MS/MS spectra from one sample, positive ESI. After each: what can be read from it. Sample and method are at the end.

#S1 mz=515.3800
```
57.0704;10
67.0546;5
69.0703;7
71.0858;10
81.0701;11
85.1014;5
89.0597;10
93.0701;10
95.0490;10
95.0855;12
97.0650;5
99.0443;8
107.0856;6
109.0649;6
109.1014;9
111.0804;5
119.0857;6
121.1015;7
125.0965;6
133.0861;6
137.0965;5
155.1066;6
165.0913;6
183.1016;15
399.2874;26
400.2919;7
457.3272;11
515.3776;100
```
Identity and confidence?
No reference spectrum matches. Candidate ion formulas, none certain: C26H51N4O6+, score 0.16. Low-mass fragments fit 137.0965 C9H13O+, 119.0857 C9H11+, 109.1014 C8H13+, 109.0649 C7H9O+, 107.0856 C8H11+, 99.0443 C5H7O2+, 97.0650 C6H9O+, 95.0855 C7H11+, 93.0701 C7H9+, 89.0597 C4H9O2+, 85.1014 C6H13+, 81.0701 C6H9+, 71.0858 C5H11+, 69.0703 C5H9+, 67.0546 C5H7+, 57.0704 C4H9+. Possible markers: 89.0597 (polyethylene glycol unit). RT 4.9 min.

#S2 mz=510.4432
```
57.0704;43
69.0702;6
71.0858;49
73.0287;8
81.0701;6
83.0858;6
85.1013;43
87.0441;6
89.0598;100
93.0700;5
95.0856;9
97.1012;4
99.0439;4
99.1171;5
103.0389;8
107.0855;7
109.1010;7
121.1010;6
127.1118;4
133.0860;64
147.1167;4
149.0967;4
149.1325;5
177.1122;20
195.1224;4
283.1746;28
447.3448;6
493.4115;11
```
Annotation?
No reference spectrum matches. No confident formula. Low-mass fragments fit 149.1325 C11H17+, 109.1010 C8H13+, 107.0855 C8H11+, 103.0389 C4H7O3+, 99.1171 C7H15+, 95.0856 C7H11+, 93.0700 C7H9+, 89.0598 C4H9O2+, 87.0441 C4H7O2+, 85.1013 C6H13+, 83.0858 C6H11+, 81.0701 C6H9+, 73.0287 C3H5O2+, 71.0858 C5H11+, 69.0702 C5H9+, 57.0704 C4H9+. Possible markers: 89.0598 (polyethylene glycol unit). RT 4.9 min.

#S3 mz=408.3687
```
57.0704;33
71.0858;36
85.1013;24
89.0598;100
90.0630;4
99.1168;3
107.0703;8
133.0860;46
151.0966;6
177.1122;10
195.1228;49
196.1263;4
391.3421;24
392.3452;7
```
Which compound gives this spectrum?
Tentatively 2-[2-[2-(2-tetradecoxyethoxy)ethoxy]ethoxy]ethanol, CCCCCCCCCCCCCCOCCOCCOCCOCCO or a related isomer (C22H46O5, [M+NH4]+). Likely class: Organooxygen compounds. RT 4.9 min.
Assigned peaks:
- 57.0704 C4H9+
- 71.0858 C5H11+
- 85.1013 C6H13+
- 107.0703 C4H11O3+
- 151.0966 C6H15O4+
- 195.1228 C8H19O5+
- 391.3421 C22H47O5+
Structure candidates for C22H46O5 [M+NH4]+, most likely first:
- 2-[2-[2-(2-tetradecoxyethoxy)ethoxy]ethoxy]ethanol, CCCCCCCCCCCCCCOCCOCCOCCOCCO, p=69%
- other, p=31%

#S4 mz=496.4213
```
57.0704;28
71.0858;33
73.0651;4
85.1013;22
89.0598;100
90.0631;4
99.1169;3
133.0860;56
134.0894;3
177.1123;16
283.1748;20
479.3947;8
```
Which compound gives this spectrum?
Tentatively 3,6,9,12,15,18-Hexaoxadotriacontan-1-ol, CCCCCCCCCCCCCCOCCOCCOCCOCCOCCOCCO or a related isomer (C26H54O7, [M+NH4]+). Likely class: Organooxygen compounds. RT 4.9 min.
Assigned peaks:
- 57.0704 C4H9+
- 71.0858 C5H11+
- 85.1013 C6H13+
- 283.1748 C12H27O7+
- 479.3947 C26H55O7+
Structure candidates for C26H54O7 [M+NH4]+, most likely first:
- 3,6,9,12,15,18-Hexaoxadotriacontan-1-ol, CCCCCCCCCCCCCCOCCOCCOCCOCCOCCOCCO, p=58%
- other, p=42%

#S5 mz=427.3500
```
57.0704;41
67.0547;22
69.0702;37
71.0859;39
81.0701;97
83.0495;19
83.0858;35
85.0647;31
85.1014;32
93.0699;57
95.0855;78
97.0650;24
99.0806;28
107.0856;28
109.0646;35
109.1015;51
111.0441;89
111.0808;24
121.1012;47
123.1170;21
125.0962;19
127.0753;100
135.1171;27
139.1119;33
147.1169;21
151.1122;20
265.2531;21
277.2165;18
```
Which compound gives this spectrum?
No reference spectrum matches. No confident formula. Low-mass fragments fit 151.1122 C10H15O+, 147.1169 C11H15+, 139.1119 C9H15O+, 135.1171 C10H15+, 123.1170 C9H15+, 111.0808 C7H11O+, 111.0441 C6H7O2+, 109.1015 C8H13+, 107.0856 C8H11+, 99.0806 C6H11O+, 97.0650 C6H9O+, 95.0855 C7H11+, 93.0699 C7H9+, 85.1014 C6H13+, 83.0858 C6H11+, 83.0495 C5H7O+, 81.0701 C6H9+, 71.0859 C5H11+, 69.0702 C5H9+, 67.0547 C5H7+, 57.0704 C4H9+. RT 4.9 min.

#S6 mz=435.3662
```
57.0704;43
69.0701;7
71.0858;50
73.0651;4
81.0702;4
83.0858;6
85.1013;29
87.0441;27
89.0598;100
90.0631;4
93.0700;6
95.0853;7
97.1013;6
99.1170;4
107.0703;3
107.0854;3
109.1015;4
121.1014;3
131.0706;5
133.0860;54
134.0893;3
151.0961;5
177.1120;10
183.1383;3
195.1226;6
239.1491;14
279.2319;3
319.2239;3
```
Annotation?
Tentatively CCCCCCCCCCCCCCOCCOCCOCCOCCOCCO or a related isomer (C24H50O6, [M+H]+). Likely class: Organooxygen compounds. RT 4.9 min.
Assigned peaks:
- 57.0704 C4H9+
- 69.0701 C5H9+
- 71.0858 C5H11+
- 81.0702 C6H9+
- 83.0858 C6H11+
- 85.1013 C6H13+
- 87.0441 C4H7O2+
- 93.0700 C7H9+
- 95.0853 C7H11+
- 97.1013 C7H13+
- 109.1015 C8H13+
- 131.0706 C6H11O3+
- 151.0961 C6H15O4+
- 195.1226 C8H19O5+
- 239.1491 C10H23O6+
Structure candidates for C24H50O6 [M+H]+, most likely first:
- CCCCCCCCCCCCCCOCCOCCOCCOCCOCCO, p=53%
- other, p=47%

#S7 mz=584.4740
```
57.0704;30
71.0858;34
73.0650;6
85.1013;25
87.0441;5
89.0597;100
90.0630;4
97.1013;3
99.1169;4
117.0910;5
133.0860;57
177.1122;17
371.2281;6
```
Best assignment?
Tentatively CCCCCCCCCCCCCCOCCOCCOCCOCCOCCOCCOCCOCCO or a related isomer (C30H62O9, [M+NH4]+). Likely class: Organooxygen compounds. RT 4.9 min.
Assigned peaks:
- 57.0704 C4H9+
- 71.0858 C5H11+
- 73.0650 C4H9O+
- 85.1013 C6H13+
- 87.0441 C4H7O2+
- 89.0597 C4H9O2+
- 117.0910 C6H13O2+
- 177.1122 C8H17O4+
- 371.2281 C16H35O9+
Structure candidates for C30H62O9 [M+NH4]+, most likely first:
- CCCCCCCCCCCCCCOCCOCCOCCOCCOCCOCCOCCOCCO, p=51%
- other, p=49%

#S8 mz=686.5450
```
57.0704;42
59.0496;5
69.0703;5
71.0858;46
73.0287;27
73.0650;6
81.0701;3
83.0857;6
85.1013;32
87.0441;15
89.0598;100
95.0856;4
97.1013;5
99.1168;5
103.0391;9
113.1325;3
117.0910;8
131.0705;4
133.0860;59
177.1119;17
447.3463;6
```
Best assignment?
Tentatively CCCCCCCCCCCCCCCOCCOCCOCCOCCOCCOCCOCCOCCOCCOCCO or a related isomer (C35H72O11, [M+NH4]+). RT 4.9 min.
Assigned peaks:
- 57.0704 C4H9+
- 59.0496 C3H7O+
- 69.0703 C5H9+
- 71.0858 C5H11+
- 73.0287 C3H5O2+
- 73.0650 C4H9O+
- 83.0857 C6H11+
- 85.1013 C6H13+
- 87.0441 C4H7O2+
- 89.0598 C4H9O2+
- 95.0856 C7H11+
- 97.1013 C7H13+
- 99.1168 C7H15+
- 103.0391 C4H7O3+
- 117.0910 C6H13O2+
- 177.1119 C8H17O4+
Structure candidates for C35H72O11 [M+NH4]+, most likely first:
- CCCCCCCCCCCCCCCOCCOCCOCCOCCOCCOCCOCCOCCOCCOCCO, p=40%
- other, p=60%

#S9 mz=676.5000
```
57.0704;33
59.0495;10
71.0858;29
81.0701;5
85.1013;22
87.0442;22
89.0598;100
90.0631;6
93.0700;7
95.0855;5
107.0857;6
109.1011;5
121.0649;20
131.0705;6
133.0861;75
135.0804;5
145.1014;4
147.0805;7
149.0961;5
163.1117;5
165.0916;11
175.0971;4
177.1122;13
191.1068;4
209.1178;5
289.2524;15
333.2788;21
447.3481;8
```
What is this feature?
Tentatively CCCCCCCCCCCCc1ccc(OCCOCCOCCOCCOCCOCCOCCOCCOCCO)cc1 or a related isomer (C36H66O10, [M+NH4]+). Likely class: Phenol ethers. RT 4.9 min.
Assigned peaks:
- 57.0704 C4H9+
- 59.0495 C3H7O+
- 71.0858 C5H11+
- 81.0701 C6H9+
- 85.1013 C6H13+
- 87.0442 C4H7O2+
- 93.0700 C7H9+
- 95.0855 C7H11+
- 107.0857 C8H11+
- 109.1011 C8H13+
- 121.0649 C8H9O+
- 131.0705 C6H11O3+
- 147.0805 C10H11O+
- 163.1117 C11H15O+
- 165.0916 C10H13O2+
- 191.1068 C12H15O2+
- 209.1178 C12H17O3+
- 289.2524 C20H33O+
- 333.2788 C22H37O2+
Structure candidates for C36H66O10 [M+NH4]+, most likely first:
- CCCCCCCCCCCCc1ccc(OCCOCCOCCOCCOCCOCCOCCOCCOCCO)cc1, p=31%
- other, p=69%

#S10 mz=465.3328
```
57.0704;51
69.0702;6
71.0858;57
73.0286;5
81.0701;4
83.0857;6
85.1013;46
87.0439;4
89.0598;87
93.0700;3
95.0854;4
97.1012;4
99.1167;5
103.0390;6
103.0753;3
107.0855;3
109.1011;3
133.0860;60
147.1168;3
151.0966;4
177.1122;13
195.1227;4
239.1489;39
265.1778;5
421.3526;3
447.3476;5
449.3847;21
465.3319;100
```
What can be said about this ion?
Best ion formula, uncertain: C29H46NaO3+. This ion alone may not settle the call. RT 4.9 min.
Assigned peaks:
- 57.0704 C4H9+
- 69.0702 C5H9+
- 71.0858 C5H11+
- 73.0286 C3H5O2+
- 81.0701 C6H9+
- 83.0857 C6H11+
- 85.1013 C6H13+
- 87.0439 C4H7O2+
- 95.0854 C7H11+
- 97.1012 C7H13+
- 99.1167 C7H15+
- 103.0390 C4H7O3+
- 265.1778 C14H26NaO3+
- 465.3319 precursor

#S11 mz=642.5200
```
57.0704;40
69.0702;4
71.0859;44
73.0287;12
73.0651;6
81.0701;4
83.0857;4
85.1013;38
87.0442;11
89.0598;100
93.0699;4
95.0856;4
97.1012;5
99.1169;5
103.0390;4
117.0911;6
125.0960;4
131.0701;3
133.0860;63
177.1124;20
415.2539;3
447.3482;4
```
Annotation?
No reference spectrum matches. No confident formula. Low-mass fragments fit 117.0911 C6H13O2+, 89.0598 C4H9O2+, 87.0442 C4H7O2+, 85.1013 C6H13+, 73.0651 C4H9O+, 73.0287 C3H5O2+, 71.0859 C5H11+, 57.0704 C4H9+. Possible markers: 89.0598 (polyethylene glycol unit). RT 4.9 min.

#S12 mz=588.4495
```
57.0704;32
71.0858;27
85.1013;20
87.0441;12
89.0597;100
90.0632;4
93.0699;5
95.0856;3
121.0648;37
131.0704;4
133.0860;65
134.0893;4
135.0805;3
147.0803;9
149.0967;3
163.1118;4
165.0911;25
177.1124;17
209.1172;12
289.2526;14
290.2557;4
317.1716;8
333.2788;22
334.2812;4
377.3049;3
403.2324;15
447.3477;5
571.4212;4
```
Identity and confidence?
Tentatively CCCCCCCCCCCCc1ccc(OCCOCCOCCOCCOCCOCCOCCO)cc1 or a related isomer (C32H58O8, [M+NH4]+). RT 4.9 min.
Assigned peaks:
- 57.0704 C4H9+
- 71.0858 C5H11+
- 85.1013 C6H13+
- 87.0441 C4H7O2+
- 93.0699 C7H9+
- 121.0648 C8H9O+
- 147.0803 C10H11O+
- 165.0911 C10H13O2+
- 209.1172 C12H17O3+
- 289.2526 C20H33O+
- 403.2324 C20H35O8+
Structure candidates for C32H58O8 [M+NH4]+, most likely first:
- CCCCCCCCCCCCc1ccc(OCCOCCOCCOCCOCCOCCOCCO)cc1, p=9%
- CCCCCCCCCCC(C)c1ccc(OCCOCCOCCOCCOCCOCCOCCO)cc1 (in silico), p=3%
- other, p=88%

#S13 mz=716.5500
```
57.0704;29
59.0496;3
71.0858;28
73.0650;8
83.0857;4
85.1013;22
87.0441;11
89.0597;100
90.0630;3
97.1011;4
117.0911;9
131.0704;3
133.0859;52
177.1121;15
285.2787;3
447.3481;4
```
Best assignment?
Tentatively CCCCCCCCCCCCCCOCCOCCOCCOCCOCCOCCOCCOCCOCCOCCOCCO or a related isomer (C36H74O12, [M+NH4]+). Likely class: Organooxygen compounds. RT 4.9 min.
Assigned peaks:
- 57.0704 C4H9+
- 71.0858 C5H11+
- 73.0650 C4H9O+
- 85.1013 C6H13+
- 87.0441 C4H7O2+
- 89.0597 C4H9O2+
- 117.0911 C6H13O2+
- 177.1121 C8H17O4+
Structure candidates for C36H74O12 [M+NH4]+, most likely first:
- CCCCCCCCCCCCCCOCCOCCOCCOCCOCCOCCOCCOCCOCCOCCOCCO, p=56%
- other, p=44%

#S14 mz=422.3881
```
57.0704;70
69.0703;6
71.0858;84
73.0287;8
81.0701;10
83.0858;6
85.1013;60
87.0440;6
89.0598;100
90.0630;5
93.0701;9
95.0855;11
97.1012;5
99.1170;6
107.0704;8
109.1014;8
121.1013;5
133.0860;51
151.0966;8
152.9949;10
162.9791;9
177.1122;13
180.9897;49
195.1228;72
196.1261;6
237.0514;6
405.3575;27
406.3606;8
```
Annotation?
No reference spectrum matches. No confident formula. Low-mass fragments fit 109.1014 C8H13+, 107.0704 C4H11O3+, 99.1170 C7H15+, 97.1012 C7H13+, 95.0855 C7H11+, 93.0701 C7H9+, 89.0598 C4H9O2+, 87.0440 C4H7O2+, 85.1013 C6H13+, 83.0858 C6H11+, 81.0701 C6H9+, 73.0287 C3H5O2+, 71.0858 C5H11+, 69.0703 C5H9+, 57.0704 C4H9+. Possible markers: 89.0598 (polyethylene glycol unit). RT 4.9 min.

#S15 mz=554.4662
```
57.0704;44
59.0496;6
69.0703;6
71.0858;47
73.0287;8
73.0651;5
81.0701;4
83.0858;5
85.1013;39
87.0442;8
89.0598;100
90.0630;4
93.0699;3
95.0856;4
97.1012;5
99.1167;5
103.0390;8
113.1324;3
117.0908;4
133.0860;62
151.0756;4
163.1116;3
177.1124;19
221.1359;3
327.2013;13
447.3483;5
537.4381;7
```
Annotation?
Likely formula C29H60O8 ([M+NH4]+, ion C29H64NO8+). RT 4.9 min.
Assigned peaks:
- 57.0704 C4H9+
- 59.0496 C3H7O+
- 69.0703 C5H9+
- 71.0858 C5H11+
- 73.0287 C3H5O2+
- 73.0651 C4H9O+
- 83.0858 C6H11+
- 85.1013 C6H13+
- 87.0442 C4H7O2+
- 97.1012 C7H13+
- 99.1167 C7H15+
- 103.0390 C4H7O3+
- 117.0908 C6H13O2+
- 327.2013 C14H31O8+
- 537.4381 C29H61O8+
Structure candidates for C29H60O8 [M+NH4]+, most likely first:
- CCCCCCCCCCCCCCCOCCOCCOCCOCCOCCOCCOCCO, p=30%
- other, p=70%

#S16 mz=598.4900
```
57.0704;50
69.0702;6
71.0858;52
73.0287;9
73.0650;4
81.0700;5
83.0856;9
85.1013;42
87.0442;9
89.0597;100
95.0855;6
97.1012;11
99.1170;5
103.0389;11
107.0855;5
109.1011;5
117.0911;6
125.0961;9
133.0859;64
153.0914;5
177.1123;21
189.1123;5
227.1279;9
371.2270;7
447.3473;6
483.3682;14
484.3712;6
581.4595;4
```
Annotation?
Tentatively CCCCCCCCCCCCCCCOCCOCCOCCOCCOCCOCCOCCOCCO or a related isomer (C31H64O9, [M+NH4]+). Likely class: Organooxygen compounds. RT 4.9 min.
Assigned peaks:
- 57.0704 C4H9+
- 69.0702 C5H9+
- 71.0858 C5H11+
- 73.0287 C3H5O2+
- 73.0650 C4H9O+
- 81.0700 C6H9+
- 83.0856 C6H11+
- 85.1013 C6H13+
- 87.0442 C4H7O2+
- 95.0855 C7H11+
- 97.1012 C7H13+
- 99.1170 C7H15+
- 103.0389 C4H7O3+
- 107.0855 C8H11+
- 109.1011 C8H13+
- 117.0911 C6H13O2+
- 153.0914 C9H13O2+
- 189.1123 C9H17O4+
- 227.1279 C12H19O4+
- 371.2270 C16H35O9+
- 581.4595 C31H65O9+
Structure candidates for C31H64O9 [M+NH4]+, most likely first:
- CCCCCCCCCCCCCCCOCCOCCOCCOCCOCCOCCOCCOCCO, p=63%
- other, p=37%

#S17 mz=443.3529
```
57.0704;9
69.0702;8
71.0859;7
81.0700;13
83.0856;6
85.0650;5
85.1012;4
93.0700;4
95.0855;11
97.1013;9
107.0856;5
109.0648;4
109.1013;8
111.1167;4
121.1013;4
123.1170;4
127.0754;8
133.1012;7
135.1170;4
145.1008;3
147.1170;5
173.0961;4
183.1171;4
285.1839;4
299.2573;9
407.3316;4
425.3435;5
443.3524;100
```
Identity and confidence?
Composition C29H47O3+; not identified further. Likely class: Steroids and steroid derivatives. This scan alone may not settle the call. RT 4.9 min.
Assigned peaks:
- 57.0704 C4H9+
- 69.0702 C5H9+
- 71.0859 C5H11+
- 81.0700 C6H9+
- 83.0856 C6H11+
- 85.0650 C5H9O+
- 85.1012 C6H13+
- 93.0700 C7H9+
- 95.0855 C7H11+
- 97.1013 C7H13+
- 107.0856 C8H11+
- 109.0648 C7H9O+
- 109.1013 C8H13+
- 111.1167 C8H15+
- 123.1170 C9H15+
- 127.0754 C7H11O2+
- 135.1170 C10H15+
- 145.1008 C11H13+
- 147.1170 C11H15+
- 173.0961 C12H13O+
- 183.1171 C14H15+
- 285.1839 C19H25O2+
- 299.2573 C18H35O3+
- 407.3316 C29H43O+
- 425.3435 C29H45O2+
- 443.3524 precursor

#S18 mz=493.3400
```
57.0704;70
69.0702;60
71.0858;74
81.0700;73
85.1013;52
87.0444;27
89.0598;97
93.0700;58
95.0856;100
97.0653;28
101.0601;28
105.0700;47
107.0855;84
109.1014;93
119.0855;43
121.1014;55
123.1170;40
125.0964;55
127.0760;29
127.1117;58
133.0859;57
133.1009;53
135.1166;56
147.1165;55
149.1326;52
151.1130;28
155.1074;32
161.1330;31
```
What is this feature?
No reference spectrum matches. No confident formula. Low-mass fragments fit 161.1330 C12H17+, 155.1074 C9H15O2+, 149.1326 C11H17+, 147.1165 C11H15+, 135.1166 C10H15+, 127.0760 C7H11O2+, 123.1170 C9H15+, 119.0855 C9H11+, 109.1014 C8H13+, 107.0855 C8H11+, 105.0700 C8H9+, 101.0601 C5H9O2+, 97.0653 C6H9O+, 95.0856 C7H11+, 93.0700 C7H9+, 89.0598 C4H9O2+, 87.0444 C4H7O2+, 85.1013 C6H13+, 81.0700 C6H9+, 71.0858 C5H11+, 69.0702 C5H9+, 57.0704 C4H9+. Possible markers: 89.0598 (polyethylene glycol unit). RT 4.9 min.

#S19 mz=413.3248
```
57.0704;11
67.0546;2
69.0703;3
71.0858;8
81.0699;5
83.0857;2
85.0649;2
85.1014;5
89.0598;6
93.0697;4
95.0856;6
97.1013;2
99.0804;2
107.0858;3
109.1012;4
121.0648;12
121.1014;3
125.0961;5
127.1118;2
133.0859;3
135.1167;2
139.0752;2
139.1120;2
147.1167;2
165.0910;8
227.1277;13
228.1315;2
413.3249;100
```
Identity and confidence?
Best ion formula, uncertain: C24H45O5+. This ion alone may not settle the call. RT 5.0 min.
Assigned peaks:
- 57.0704 C4H9+
- 67.0546 C5H7+
- 69.0703 C5H9+
- 71.0858 C5H11+
- 81.0699 C6H9+
- 83.0857 C6H11+
- 85.0649 C5H9O+
- 85.1014 C6H13+
- 93.0697 C7H9+
- 95.0856 C7H11+
- 97.1013 C7H13+
- 99.0804 C6H11O+
- 107.0858 C8H11+
- 109.1012 C8H13+
- 121.0648 C8H9O+
- 127.1118 C8H15O+
- 135.1167 C10H15+
- 139.0752 C8H11O2+
- 139.1120 C9H15O+
- 147.1167 C11H15+
- 165.0910 C10H13O2+
- 227.1277 C12H19O4+
- 413.3249 precursor

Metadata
Species: Homo sapiens
Instrument: Q Exactive
Sample metadata: material: oral cavity swab; method: C18 reverse phase, positive ESI, Q Exactive; extract: ethanol-water (9:1); time: day 7
Accession: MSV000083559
